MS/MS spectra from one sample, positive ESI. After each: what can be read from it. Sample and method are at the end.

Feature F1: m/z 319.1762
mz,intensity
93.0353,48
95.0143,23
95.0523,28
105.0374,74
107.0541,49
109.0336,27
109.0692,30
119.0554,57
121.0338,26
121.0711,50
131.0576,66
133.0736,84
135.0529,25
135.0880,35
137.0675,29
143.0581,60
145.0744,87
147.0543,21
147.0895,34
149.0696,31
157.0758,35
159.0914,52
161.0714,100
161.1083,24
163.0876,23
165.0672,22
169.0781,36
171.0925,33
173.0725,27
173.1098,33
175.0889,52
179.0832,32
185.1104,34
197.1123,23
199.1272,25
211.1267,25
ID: Fragments with one fitting formula: 159.0914 C10H11N2+, 157.0758 C10H9N2+. Often a marker: 159.0914 (tryptophan immonium); isomers are possible. Eluted at 231 s.

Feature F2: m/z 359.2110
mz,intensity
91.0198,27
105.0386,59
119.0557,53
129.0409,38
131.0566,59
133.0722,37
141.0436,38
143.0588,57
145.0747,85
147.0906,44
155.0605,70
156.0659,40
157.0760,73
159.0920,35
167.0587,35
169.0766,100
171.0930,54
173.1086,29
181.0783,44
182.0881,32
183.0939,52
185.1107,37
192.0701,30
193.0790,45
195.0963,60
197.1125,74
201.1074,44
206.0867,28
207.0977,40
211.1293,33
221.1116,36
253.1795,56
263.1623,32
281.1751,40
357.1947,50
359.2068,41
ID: Fragments with one fitting formula: 169.0766 C11H9N2+, 159.0920 C10H11N2+, 157.0760 C10H9N2+, 156.0659 C7H10NO3+. Often a marker: 159.0920 (tryptophan immonium); isomers are possible. Eluted at 237 s.

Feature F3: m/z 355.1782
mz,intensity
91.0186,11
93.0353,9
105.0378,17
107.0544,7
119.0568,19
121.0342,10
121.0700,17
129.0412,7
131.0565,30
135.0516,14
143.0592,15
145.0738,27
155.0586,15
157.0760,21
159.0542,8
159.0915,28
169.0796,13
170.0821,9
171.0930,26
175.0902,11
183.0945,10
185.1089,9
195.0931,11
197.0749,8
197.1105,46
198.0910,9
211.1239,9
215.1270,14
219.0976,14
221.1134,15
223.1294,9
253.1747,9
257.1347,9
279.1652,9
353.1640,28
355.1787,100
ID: Fragments with one fitting formula: 159.0915 C10H11N2+, 157.0760 C10H9N2+. Often a marker: 159.0915 (tryptophan immonium); isomers are possible. Eluted at 234 s.

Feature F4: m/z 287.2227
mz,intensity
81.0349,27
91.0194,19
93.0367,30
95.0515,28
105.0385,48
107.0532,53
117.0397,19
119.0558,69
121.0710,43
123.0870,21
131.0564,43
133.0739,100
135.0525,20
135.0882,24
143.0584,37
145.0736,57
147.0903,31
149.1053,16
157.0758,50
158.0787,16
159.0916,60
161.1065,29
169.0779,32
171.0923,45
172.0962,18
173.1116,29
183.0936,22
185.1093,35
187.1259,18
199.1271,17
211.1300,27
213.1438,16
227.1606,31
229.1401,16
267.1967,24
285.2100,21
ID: Fragments with one fitting formula: 159.0916 C10H11N2+, 157.0758 C10H9N2+. Often a marker: 159.0916 (tryptophan immonium); isomers are possible. Eluted at 228 s.

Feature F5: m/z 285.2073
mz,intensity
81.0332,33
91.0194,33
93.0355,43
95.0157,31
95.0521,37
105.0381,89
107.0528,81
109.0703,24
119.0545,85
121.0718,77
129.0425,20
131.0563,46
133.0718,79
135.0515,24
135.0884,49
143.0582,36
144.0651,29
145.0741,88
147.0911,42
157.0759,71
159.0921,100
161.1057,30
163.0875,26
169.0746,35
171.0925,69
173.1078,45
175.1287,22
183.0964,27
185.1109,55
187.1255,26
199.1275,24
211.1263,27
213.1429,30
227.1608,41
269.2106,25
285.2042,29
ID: Fragments with one fitting formula: 173.1078 C11H13N2+, 159.0921 C10H11N2+, 157.0759 C10H9N2+, 147.0911 C9H11N2+, 81.0332 C5H5O+. Often a marker: 159.0921 (tryptophan immonium); isomers are possible. Eluted at 226 s.

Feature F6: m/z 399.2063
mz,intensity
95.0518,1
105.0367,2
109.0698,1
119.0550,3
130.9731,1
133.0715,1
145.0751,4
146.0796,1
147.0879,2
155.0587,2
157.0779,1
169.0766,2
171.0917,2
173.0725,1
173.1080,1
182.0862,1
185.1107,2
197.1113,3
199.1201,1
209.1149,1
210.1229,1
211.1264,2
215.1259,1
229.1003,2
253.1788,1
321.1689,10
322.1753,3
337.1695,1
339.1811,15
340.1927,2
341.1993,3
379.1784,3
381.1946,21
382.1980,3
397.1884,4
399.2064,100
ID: Neutral losses: H2O to 381.1946. Fragments with one fitting formula: 171.0917 C11H11N2+, 169.0766 C11H9N2+. Eluted at 232 s.

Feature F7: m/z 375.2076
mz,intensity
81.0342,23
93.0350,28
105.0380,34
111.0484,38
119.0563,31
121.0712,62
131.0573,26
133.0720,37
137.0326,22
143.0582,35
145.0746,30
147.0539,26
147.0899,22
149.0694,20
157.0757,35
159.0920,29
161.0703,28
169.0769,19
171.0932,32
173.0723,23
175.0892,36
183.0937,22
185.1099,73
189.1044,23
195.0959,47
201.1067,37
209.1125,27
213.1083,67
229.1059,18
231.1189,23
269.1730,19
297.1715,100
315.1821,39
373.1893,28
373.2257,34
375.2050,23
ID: Fragments with one fitting formula: 159.0920 C10H11N2+, 157.0757 C10H9N2+. Often a marker: 159.0920 (tryptophan immonium); isomers are possible. Eluted at 247 s.

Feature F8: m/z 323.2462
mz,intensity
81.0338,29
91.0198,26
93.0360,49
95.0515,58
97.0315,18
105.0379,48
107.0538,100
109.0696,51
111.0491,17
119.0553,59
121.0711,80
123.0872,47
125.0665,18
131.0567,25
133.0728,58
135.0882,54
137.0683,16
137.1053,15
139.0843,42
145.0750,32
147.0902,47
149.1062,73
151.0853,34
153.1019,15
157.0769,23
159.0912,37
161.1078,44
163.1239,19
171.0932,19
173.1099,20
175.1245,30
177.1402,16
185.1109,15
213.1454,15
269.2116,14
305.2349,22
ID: Neutral losses: H2O to 305.2349. Fragments with one fitting formula: 161.1078 C10H13N2+, 159.0912 C10H11N2+, 81.0338 C5H5O+. Often a marker: 159.0912 (tryptophan immonium); isomers are possible. Eluted at 227 s.

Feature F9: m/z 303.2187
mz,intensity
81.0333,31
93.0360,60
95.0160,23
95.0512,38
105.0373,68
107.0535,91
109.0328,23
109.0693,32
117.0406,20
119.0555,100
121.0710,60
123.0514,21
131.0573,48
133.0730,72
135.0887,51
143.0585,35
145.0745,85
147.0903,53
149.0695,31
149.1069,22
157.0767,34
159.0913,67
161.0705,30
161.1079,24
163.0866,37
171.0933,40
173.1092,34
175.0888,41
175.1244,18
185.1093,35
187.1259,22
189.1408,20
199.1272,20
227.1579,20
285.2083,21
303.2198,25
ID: Neutral losses: H2O to 285.2083. Fragments with one fitting formula: 161.1079 C10H13N2+, 159.0913 C10H11N2+, 149.1069 C9H13N2+, 81.0333 C5H5O+. Often a marker: 159.0913 (tryptophan immonium); isomers are possible. Eluted at 240 s.

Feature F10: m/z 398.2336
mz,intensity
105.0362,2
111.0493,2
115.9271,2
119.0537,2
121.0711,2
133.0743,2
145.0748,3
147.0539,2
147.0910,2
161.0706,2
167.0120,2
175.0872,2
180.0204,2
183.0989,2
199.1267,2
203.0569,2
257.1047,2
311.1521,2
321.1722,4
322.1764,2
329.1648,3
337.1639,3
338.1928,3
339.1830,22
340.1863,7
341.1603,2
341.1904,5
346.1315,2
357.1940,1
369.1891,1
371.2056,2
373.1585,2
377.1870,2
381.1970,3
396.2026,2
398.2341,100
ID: Best ion formula, uncertain: C24H32NO4+. Eluted at 246 s.

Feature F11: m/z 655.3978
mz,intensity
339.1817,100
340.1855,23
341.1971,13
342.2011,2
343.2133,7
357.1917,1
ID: The ion is C40H56NaO6+. Eluted at 245 s.

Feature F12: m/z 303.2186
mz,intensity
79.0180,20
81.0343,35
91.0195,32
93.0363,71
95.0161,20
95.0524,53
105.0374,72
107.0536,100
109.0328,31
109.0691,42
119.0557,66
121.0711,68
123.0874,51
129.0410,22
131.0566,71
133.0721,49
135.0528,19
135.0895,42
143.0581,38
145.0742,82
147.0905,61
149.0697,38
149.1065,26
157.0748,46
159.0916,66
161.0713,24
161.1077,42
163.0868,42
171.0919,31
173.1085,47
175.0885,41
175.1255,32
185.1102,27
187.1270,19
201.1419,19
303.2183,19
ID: Fragments with one fitting formula: 171.0919 C11H11N2+, 161.1077 C10H13N2+, 159.0916 C10H11N2+, 79.0180 C5H3O+. Often a marker: 159.0916 (tryptophan immonium); isomers are possible. Eluted at 219 s.

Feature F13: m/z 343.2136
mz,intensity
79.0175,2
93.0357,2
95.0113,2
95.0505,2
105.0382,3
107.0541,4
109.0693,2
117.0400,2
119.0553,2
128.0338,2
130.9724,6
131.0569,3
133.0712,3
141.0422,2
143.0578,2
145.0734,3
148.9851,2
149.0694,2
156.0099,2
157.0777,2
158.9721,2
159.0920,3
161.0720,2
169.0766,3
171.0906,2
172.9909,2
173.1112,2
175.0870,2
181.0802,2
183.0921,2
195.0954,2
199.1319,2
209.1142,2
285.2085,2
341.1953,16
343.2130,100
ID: Fragments with one fitting formula: 169.0766 C11H9N2+, 159.0920 C10H11N2+, 128.0338 C5H6NO3+, 79.0175 C5H3O+. Often a marker: 159.0920 (tryptophan immonium); isomers are possible. Eluted at 237 s.

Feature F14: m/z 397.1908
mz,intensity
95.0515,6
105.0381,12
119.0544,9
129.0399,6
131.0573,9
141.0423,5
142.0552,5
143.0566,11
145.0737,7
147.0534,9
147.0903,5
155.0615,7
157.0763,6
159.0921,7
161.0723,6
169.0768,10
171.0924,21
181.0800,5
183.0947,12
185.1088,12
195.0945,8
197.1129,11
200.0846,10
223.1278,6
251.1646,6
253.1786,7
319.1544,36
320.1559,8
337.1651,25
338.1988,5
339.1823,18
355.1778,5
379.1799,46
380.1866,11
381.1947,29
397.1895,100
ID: Neutral losses: H2O to 379.1799. Fragments with one fitting formula: 159.0921 C10H11N2+, 157.0763 C10H9N2+. Eluted at 229 s.

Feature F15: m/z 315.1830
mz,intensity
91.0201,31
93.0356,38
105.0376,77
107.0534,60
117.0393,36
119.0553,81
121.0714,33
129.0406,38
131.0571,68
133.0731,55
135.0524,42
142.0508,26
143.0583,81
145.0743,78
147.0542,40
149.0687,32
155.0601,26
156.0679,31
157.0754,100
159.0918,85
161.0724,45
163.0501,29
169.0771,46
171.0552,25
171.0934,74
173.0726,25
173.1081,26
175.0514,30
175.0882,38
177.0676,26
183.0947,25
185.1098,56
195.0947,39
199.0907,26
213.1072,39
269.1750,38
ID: Fragments with one fitting formula: 159.0918 C10H11N2+, 157.0754 C10H9N2+. Often a marker: 159.0918 (tryptophan immonium); isomers are possible. Eluted at 233 s.

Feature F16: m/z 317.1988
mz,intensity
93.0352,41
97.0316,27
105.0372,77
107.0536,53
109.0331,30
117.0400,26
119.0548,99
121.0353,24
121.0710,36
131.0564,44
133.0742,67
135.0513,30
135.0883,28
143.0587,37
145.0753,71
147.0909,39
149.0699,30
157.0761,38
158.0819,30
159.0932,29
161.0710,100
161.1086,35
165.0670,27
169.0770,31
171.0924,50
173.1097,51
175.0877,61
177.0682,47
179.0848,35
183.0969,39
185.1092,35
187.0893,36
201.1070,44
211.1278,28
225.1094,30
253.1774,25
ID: Fragments with one fitting formula: 157.0761 C10H9N2+. Eluted at 238 s.

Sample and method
Sample origin: Sarcophyton glaucum
Acquired on: maXis
This injection: extract: dichloromethane-methanol (1:1); setting: Neco Channel; latitude and longitude as deposited: 7.21 N, 134.38 E; method: C18 reverse phase, ESI positive, maXis; strain: S. glaucum clade F; material: soft coral crude extract
Project: Sarcophyton coral samples from Palau
Tags: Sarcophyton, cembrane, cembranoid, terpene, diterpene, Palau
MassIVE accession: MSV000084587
